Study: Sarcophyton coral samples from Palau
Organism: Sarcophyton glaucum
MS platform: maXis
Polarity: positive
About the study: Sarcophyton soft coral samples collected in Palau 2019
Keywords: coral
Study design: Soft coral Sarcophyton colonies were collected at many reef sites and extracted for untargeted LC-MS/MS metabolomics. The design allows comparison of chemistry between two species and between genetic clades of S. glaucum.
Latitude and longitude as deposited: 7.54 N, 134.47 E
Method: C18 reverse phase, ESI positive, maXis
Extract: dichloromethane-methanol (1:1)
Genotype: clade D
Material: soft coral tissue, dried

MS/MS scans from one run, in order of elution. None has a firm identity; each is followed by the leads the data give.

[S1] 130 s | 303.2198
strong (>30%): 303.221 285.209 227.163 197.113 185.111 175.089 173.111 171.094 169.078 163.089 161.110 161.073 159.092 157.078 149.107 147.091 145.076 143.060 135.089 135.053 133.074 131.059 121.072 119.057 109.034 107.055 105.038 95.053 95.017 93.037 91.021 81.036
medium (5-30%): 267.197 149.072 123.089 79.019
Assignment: Neutral losses: H2O to 285.209. Small ions: 145.076 C9H9N2+.

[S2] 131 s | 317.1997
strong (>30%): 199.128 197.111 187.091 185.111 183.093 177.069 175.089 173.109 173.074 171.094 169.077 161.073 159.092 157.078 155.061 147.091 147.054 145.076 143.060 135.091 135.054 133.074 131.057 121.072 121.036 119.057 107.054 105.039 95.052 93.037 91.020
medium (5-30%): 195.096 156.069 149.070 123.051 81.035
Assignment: Small ions: 169.077 C11H9N2+, 145.076 C9H9N2+, 143.060 C9H7N2+.

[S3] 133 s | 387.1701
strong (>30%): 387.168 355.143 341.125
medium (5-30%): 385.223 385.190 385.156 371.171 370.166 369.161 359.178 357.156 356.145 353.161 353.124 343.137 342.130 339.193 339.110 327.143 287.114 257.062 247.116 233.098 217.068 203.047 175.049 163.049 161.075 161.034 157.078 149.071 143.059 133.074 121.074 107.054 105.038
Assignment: Neutral losses: CH4O to 355.143. Tentative formulas, best first: C22H22F3N2O+ (score 0.10, explains 41%).

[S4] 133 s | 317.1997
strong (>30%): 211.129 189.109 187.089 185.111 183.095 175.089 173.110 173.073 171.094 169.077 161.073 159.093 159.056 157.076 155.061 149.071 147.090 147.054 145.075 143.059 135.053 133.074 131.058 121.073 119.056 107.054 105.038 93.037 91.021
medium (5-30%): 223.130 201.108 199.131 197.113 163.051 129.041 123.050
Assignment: Not annotated.

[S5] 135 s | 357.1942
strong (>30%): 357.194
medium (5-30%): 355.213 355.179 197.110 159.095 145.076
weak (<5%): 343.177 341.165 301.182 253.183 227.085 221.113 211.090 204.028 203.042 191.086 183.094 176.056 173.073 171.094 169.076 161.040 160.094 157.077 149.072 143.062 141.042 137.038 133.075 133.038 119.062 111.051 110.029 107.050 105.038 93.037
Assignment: Small ions: 145.076 C9H9N2+, 107.050 C7H7O+.

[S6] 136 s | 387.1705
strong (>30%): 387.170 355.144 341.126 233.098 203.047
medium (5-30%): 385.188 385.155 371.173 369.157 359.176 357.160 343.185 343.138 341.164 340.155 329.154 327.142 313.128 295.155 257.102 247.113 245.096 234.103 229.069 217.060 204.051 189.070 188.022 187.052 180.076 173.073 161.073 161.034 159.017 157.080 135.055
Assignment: Neutral losses: CO to 359.176, CH2O to 357.160, CH4O to 355.144, CH2O2 to 341.164.

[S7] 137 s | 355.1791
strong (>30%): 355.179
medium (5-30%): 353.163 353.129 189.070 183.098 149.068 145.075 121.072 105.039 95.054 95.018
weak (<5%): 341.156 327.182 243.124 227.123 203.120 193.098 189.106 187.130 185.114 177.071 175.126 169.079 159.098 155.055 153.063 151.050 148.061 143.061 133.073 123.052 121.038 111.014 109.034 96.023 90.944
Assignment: Small ions: 148.061 C6H6N5+, 145.075 C9H9N2+, 143.061 C9H7N2+.

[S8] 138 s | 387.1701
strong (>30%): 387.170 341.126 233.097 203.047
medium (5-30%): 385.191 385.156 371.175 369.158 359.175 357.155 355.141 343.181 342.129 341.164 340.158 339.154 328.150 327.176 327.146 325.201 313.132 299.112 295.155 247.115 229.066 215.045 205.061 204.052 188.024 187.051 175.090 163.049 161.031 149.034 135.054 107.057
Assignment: Neutral losses: H2O to 369.158, CO to 359.175, CO2 to 343.181, CH2O2 to 341.164.

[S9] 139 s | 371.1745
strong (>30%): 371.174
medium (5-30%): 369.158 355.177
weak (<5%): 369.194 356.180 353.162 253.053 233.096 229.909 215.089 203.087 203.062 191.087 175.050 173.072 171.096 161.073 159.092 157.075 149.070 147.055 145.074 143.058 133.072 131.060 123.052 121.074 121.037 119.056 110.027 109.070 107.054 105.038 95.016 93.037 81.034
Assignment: Small ions: 81.034 C5H5O+.

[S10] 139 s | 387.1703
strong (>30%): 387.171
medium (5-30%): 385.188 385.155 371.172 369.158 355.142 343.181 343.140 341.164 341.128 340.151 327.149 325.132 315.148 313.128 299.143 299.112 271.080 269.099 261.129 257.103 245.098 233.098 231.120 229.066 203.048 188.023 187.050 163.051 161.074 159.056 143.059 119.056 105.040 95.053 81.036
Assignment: Neutral losses: H2O to 369.158, CO2 to 343.181, CH2O2 to 341.164, C2H6O to 341.128.

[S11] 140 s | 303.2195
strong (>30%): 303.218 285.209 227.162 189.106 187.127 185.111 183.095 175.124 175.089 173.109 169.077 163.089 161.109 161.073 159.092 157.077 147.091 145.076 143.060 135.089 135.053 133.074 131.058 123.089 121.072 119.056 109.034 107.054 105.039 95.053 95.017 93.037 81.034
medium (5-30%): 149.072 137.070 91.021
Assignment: Neutral losses: H2O to 285.209. Small ions: 145.076 C9H9N2+, 81.034 C5H5O+.

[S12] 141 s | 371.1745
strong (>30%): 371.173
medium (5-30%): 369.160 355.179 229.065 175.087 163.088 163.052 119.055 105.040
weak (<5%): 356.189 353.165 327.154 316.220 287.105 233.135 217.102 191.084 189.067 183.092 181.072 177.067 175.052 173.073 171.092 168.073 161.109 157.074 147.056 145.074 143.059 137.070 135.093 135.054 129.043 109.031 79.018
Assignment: Small ions: 171.092 C11H11N2+, 79.018 C5H3O+.

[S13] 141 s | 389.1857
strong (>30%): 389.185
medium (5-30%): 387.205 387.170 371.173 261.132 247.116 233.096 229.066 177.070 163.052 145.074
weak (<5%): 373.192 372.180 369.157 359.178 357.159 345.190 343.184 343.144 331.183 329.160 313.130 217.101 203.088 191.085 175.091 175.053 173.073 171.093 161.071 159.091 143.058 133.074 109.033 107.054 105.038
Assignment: Neutral losses: H2O to 371.173, CH4O to 357.159, C2H6O to 343.144.

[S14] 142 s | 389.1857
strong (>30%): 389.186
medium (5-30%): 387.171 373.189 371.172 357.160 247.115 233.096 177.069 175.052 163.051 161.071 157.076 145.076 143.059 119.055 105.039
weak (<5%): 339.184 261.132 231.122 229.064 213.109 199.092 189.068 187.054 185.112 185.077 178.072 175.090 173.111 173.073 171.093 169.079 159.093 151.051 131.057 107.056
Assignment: Neutral losses: CH4O to 357.160. Small ions: 145.076 C9H9N2+. Tentative formulas, best first: C16H29N4O5S+ (score 0.09, explains 59%).

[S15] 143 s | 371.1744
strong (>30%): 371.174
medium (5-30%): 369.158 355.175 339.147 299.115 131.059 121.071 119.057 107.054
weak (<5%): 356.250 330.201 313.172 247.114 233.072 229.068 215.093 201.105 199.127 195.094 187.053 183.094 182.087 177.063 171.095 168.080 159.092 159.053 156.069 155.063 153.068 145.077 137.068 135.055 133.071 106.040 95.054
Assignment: Neutral losses: CH4O to 339.147. Small ions: 106.040 C5H4N3+.

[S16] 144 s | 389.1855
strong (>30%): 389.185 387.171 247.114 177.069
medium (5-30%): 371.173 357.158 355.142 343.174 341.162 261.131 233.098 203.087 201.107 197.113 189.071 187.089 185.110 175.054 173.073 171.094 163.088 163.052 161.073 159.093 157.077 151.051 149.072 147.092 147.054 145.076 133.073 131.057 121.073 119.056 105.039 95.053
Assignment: Neutral losses: H2O to 371.173, CH4O to 357.158. Small ions: 145.076 C9H9N2+.
